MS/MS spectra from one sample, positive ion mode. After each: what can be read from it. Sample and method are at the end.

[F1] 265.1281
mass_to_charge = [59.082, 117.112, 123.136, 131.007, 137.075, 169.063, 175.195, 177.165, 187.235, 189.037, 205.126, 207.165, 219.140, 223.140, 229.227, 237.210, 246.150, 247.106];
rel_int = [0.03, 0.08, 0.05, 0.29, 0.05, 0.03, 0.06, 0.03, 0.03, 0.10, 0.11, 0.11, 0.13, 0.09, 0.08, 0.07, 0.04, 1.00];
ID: The ion is C11H21O7+. This ion alone may not settle the call. Some main peaks are unassigned, so the spectrum may be mixed. Observed at 2.3 min.

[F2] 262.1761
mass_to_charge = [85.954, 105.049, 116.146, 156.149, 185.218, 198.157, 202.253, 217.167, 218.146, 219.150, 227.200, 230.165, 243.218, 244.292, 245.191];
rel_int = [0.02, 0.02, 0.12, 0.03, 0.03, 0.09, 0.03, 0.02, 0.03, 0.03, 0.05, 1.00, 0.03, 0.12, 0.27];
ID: Tentative composition C11H24N3O4+. This scan alone may not settle the call. Some main peaks are unassigned, so the spectrum may be mixed. Observed at 2.7 min.

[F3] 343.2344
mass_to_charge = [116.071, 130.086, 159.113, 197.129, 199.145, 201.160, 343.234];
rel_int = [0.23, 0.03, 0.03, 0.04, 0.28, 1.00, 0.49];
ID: Small ions: 116.071 C5H10NO2+. Formula candidates: C16H31N4O4+, score 0.09. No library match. Observed at 3.3 min.

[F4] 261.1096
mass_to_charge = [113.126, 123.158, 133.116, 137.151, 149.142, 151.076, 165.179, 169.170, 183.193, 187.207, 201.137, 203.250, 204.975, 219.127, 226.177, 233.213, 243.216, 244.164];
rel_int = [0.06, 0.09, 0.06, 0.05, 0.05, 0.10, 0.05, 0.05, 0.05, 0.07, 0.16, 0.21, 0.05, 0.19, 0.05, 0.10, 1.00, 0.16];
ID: Small ions: 151.076 C9H11O2+. No confident formula. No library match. Observed at 3.5 min.

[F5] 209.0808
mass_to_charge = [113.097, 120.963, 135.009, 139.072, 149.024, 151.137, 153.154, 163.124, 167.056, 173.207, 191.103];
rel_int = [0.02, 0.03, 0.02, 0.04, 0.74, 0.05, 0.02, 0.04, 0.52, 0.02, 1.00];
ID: Tentative composition C11H13O4+. Some main peaks are unassigned, so the spectrum may be mixed. Observed at 9.6 min.

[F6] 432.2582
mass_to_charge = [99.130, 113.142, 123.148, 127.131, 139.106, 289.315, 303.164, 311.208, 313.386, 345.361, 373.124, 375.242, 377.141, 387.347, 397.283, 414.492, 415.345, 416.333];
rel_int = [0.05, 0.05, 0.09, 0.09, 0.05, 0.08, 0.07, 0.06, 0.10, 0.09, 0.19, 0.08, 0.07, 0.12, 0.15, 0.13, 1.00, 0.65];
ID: Tentative composition C21H38NO8+. This scan alone may not settle the call. Some main peaks are unassigned, so the spectrum may be mixed. Observed at 10.7 min.

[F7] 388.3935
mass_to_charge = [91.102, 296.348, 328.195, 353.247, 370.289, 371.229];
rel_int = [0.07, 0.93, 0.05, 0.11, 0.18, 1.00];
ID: Tentative composition C27H50N+. Observed at 11.7 min.

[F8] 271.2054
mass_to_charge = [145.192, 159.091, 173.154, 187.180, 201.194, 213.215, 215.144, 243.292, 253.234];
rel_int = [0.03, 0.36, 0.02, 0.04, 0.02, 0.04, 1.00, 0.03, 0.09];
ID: Losses from the precursor: C4H8 to 215.144. No confident formula. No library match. Observed at 12.5 min.

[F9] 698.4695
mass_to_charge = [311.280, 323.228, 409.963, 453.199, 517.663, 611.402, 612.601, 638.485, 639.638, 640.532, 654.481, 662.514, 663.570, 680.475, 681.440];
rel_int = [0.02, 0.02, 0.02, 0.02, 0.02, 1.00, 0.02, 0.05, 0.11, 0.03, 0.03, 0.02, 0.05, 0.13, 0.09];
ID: No confident formula. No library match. Observed at 16.8 min.

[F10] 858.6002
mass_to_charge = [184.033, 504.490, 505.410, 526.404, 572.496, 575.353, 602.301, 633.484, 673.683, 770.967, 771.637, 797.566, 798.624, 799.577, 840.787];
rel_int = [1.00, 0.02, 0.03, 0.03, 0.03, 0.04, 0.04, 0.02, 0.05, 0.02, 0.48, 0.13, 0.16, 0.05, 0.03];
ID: Tentative composition C50H85NO8P+. This scan alone may not settle the call. Observed at 18.8 min.

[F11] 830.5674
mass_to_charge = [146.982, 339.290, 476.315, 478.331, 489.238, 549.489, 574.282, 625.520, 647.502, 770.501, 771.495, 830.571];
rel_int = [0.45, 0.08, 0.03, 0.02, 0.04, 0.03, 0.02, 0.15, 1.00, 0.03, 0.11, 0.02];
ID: Ion C46H82NNaO8P+, likely [M+Na]+ of C46H82NO8P; structure open. Estimated probability 0.77. Observed at 19.2 min.
Fragment ions: 830.571 C46H82NNaO8P+ (precursor); 771.495 C43H73NaO8P+ (C3H9N lost); 625.520 C41H69O4+; 489.238 C25H39NaO6P+; 339.290 C21H39O3+; 146.982 C2H5NaO4P+

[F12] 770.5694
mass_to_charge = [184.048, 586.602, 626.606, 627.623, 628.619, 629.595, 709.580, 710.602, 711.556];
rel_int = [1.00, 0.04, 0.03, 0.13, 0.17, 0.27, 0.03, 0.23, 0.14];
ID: Tentative composition C43H81NO8P+. Observed at 19.6 min.

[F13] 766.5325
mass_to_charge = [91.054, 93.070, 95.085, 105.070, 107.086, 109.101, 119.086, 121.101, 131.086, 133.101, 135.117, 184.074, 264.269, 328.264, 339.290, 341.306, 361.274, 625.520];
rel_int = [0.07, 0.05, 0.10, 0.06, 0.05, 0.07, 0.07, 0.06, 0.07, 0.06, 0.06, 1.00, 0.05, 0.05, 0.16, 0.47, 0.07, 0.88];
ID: Small ions: 135.117 C10H15+, 133.101 C10H13+, 131.086 C10H11+, 121.101 C9H13+, 119.086 C9H11+, 109.101 C8H13+, 105.070 C8H9+, 95.085 C7H11+, 93.070 C7H9+, 91.054 C7H7+. No confident formula. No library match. Observed at 20.1 min.

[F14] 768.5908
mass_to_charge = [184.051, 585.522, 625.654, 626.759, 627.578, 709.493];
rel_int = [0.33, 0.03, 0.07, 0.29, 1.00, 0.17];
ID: Tentative composition C44H83NO7P+. This scan alone may not settle the call. Observed at 20.2 min.

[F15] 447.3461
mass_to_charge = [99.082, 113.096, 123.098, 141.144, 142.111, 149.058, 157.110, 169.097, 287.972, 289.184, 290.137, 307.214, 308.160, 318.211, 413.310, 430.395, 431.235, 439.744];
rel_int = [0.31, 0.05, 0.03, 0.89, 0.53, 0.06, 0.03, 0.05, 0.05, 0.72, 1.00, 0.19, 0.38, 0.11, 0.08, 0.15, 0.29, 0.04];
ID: Tentative composition C28H47O4+. Some main peaks are unassigned, so the spectrum may be mixed. Observed at 20.2 min.

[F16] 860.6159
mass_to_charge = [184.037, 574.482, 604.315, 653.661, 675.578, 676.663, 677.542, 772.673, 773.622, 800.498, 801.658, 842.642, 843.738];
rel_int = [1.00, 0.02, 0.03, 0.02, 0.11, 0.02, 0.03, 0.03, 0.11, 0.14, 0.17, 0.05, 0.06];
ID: A weak lead: PC 42:7, C50H86NO8P, [M+H]+. Estimated probability 0.60. Observed at 20.3 min.
Fragment ions: 773.622 C48H86O5P+ (C2HNO3 lost); 184.037 C4H11NO5P+

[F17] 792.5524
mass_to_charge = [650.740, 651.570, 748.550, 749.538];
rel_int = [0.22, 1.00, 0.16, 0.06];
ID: Tentative composition C45H79NO8P+. Estimated probability 0.61. Observed at 21.0 min.
Fragment ions: 651.570 C44H75O3+

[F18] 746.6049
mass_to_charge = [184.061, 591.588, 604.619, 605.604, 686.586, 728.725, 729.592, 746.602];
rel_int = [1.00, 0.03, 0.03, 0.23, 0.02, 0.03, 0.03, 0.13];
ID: Tentative composition C42H85NO7P+. Estimated probability 0.70. Observed at 21.9 min.
Fragment ions: 746.602 C42H85NO7P+ (precursor); 184.061 C8H10NO4+

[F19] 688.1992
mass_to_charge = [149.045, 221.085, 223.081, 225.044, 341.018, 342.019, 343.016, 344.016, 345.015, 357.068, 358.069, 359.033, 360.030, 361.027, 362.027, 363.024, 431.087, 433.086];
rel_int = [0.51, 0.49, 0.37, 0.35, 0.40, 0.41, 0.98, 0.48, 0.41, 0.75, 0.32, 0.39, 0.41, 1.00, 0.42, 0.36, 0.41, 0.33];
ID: No confident formula. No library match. Observed at 21.9 min.

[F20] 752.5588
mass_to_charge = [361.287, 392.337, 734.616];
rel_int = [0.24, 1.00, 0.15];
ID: Tentative composition C43H79NO7P+. Observed at 22.1 min.

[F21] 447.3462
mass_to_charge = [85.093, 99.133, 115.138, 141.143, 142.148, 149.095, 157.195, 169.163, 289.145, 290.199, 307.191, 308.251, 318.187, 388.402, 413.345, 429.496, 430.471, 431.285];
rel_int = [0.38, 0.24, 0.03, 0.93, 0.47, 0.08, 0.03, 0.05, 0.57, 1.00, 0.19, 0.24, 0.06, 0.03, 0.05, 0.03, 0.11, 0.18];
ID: Tentative composition C28H47O4+. Some main peaks are unassigned, so the spectrum may be mixed. Observed at 22.9 min.

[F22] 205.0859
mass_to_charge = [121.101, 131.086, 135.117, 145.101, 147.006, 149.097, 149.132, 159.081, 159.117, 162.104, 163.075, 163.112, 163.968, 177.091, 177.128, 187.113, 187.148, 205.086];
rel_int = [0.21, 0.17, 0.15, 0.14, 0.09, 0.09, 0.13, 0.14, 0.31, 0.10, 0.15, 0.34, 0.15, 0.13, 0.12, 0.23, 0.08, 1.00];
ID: Tentative composition C12H13O3+. This scan alone may not settle the call. Observed at 22.9 min.

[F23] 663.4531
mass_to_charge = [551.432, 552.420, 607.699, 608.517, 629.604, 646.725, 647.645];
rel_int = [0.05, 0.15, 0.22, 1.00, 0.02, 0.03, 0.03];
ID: The ion is C42H64O4P+. This scan alone may not settle the call. Some main peaks are unassigned, so the spectrum may be mixed. Observed at 23.2 min.

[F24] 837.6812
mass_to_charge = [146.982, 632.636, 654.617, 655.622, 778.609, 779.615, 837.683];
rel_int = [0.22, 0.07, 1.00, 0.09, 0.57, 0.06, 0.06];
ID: Likely the lipid SM 42:1;O2 (C47H95N2O6P, [M+Na]+). Estimated probability 0.82. Observed at 23.7 min.
Fragment ions: 837.683 C47H95N2NaO6P+ (precursor); 778.609 C44H86NNaO6P+ (C3H9N lost); 632.636 C42H82NO2+; 146.982 C2H5NaO4P+

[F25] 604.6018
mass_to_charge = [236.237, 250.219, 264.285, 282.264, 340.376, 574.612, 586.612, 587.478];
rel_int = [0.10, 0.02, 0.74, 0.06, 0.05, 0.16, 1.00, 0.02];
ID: Reads as inorganic or metal-containing ion. Estimated probability 0.80. Observed at 24.7 min.

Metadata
Sample origin: Homo sapiens
MS platform: LTQ Orbitrap Velos
Time: 8 h
Treatment: mock infection (no virus)
Extract: chloroform/methanol lipid phase (MPLEx)
Material: hepatocarcinoma cell line cells
Method: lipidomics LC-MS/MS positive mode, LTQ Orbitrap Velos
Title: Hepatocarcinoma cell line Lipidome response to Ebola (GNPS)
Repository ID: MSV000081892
